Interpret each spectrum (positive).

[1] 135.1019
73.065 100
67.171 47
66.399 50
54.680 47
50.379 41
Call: Composition C6H15O3+; not identified further. A better scan would help confirm this. Some main peaks are unassigned, so the spectrum may be mixed. RT = 5.3 min Collision energy 30.

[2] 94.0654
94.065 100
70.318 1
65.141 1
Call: Composition C6H8N+; not identified further. A better scan would help confirm this. RT = 5.4 min Collision energy 30.

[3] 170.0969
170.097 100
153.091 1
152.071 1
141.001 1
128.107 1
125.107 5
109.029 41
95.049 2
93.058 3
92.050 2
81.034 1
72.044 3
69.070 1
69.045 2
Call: Composition C12H12N+; not identified further. RT = 5.4 min Collision energy 30.

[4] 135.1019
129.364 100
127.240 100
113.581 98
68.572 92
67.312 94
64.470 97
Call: Composition C6H15O3+; not identified further. A better scan would help confirm this. Some main peaks are unassigned, so the spectrum may be mixed. RT = 5.4 min Collision energy 30.

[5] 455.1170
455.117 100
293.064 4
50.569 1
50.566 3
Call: Composition C18H24NaO12+; not identified further. A better scan would help confirm this. RT = 5.4 min Collision energy 30.

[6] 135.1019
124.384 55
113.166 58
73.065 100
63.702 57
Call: Composition C6H15O3+; not identified further. A better scan would help confirm this. Some main peaks are unassigned, so the spectrum may be mixed. RT = 5.4 min Collision energy 30.

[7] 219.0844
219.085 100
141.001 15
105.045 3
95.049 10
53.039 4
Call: Ion formula probably C7H16NaO6+. Another ion of the same compound would help confirm this. RT = 5.5 min Collision energy 30.

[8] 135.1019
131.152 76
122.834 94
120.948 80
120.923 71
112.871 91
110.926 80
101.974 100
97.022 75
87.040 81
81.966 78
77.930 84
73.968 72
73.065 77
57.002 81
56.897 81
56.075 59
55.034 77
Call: Ion formula probably C6H15O3+. Some main peaks are unassigned, so the spectrum may be mixed. RT = 5.5 min Collision energy 30.

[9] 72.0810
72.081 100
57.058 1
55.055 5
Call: Composition C4H10N+; not identified further. Possibly formed in the source. Estimated probability 1.00. RT = 5.5 min Collision energy 30.
Peak assignments: 72.081 precursor; 55.055 C4H7+ loss of NH3

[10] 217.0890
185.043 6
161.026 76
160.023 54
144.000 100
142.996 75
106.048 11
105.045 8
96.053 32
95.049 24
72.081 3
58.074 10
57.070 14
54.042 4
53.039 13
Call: Reads as magnesium adduct ion (MgC4H16N3O4Na+). Estimated probability 0.55. The spectrum may be mixed. RT = 5.5 min Collision energy 30.

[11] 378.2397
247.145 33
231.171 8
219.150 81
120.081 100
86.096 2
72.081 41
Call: [M+H]+ of C20H31N3O4; a weak lead is Phe-Leu-Val, CC(C)CC(NC(=O)C(N)Cc1ccccc1)C(=O)NC(C(=O)O)C(C)C or something close to it. Likely class: Polypeptides. Estimated probability 0.53. RT = 5.5 min Collision energy 30.
Peak assignments: 247.145 C14H19N2O2+ loss of C6H13NO2; 231.171 C11H23N2O3+ loss of C9H9NO; 219.150 C13H19N2O+ loss of C7H13NO3; 120.081 C8H10N+; 72.081 C4H10N+

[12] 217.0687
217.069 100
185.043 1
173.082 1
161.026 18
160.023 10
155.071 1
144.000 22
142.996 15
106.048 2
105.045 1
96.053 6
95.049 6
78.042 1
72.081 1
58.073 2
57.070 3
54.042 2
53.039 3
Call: By mass alone: 57.070 C4H9+, 53.039 C4H5+. RT = 5.5 min Collision energy 30.

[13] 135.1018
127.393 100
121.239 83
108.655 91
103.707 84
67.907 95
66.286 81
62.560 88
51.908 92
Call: Ion formula probably C6H15O3+. A better scan would help confirm this. Some main peaks are unassigned, so the spectrum may be mixed. RT = 5.6 min Collision energy 30.

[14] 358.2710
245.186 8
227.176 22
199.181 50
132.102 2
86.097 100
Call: Ion C18H36N3O4+, likely [M+H]+ of C18H35N3O4; structure open. Estimated probability 0.99. RT = 5.6 min Collision energy 30.
Possible structures for C18H35N3O4 [M+H]+ (probability): Leu-leu-leu, CC(C)CC(N)C(=O)NC(CC(C)C)C(=O)NC(CC(C)C)C(=O)O 15%; Ile-Ile-Ile, CCC(C)C(N)C(=O)NC(C(=O)NC(C(=O)O)C(C)CC)C(C)CC 4%; other 81%
Peak assignments: 245.186 C12H25N2O3+ loss of C6H11NO; 227.176 C12H23N2O2+ loss of C6H13NO2; 199.181 C11H23N2O+ loss of C7H13NO3; 86.097 C5H12N+

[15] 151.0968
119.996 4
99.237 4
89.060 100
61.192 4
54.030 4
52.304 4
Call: Ion C6H15O4+, likely [M+H]+ of C6H14O4; structure open. Estimated probability 0.83. RT = 5.6 min Collision energy 30.
Possible structures for C6H14O4 [M+H]+ (probability): Triethylene glycol, OCCOCCOCCO 41%; other 59%
Peak assignments: 89.060 C4H9O2+ loss of C2H6O2

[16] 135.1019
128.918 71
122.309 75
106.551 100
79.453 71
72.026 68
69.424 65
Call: Composition C6H15O3+; not identified further. A better scan would help confirm this. Some main peaks are unassigned, so the spectrum may be mixed. RT = 5.7 min Collision energy 30.

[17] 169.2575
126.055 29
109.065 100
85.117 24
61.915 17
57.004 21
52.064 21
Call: Not annotated. RT = 5.7 min Collision energy 30.

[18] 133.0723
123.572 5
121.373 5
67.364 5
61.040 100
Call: Ion C3H9N4O2+, likely [M+H]+ of C3H8N4O2; structure open. A better scan would help confirm this. Estimated probability 0.73. RT = 5.7 min Collision energy 30.
Possible structures for C3H8N4O2 [M+H]+ (probability): methylenediurea, NC(=O)NCNC(N)=O 30%; CN(CCNN=O)N=O (in silico) 3%; other 67%

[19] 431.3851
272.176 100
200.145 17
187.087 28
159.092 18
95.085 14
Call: By mass alone: 159.092 C10H11N2+, 95.085 C7H11+. Possible markers: 159.092 (tryptophan immonium). RT = 5.7 min Collision energy 30.

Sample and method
Organism: Homo sapiens
Instrument: Thermo Q Exactive Plus Orbitrap
Method: HILIC, positive mode
Time: time point 1
Material: jejunum lumen supernatant
Run details: factor: Time point 1
Project: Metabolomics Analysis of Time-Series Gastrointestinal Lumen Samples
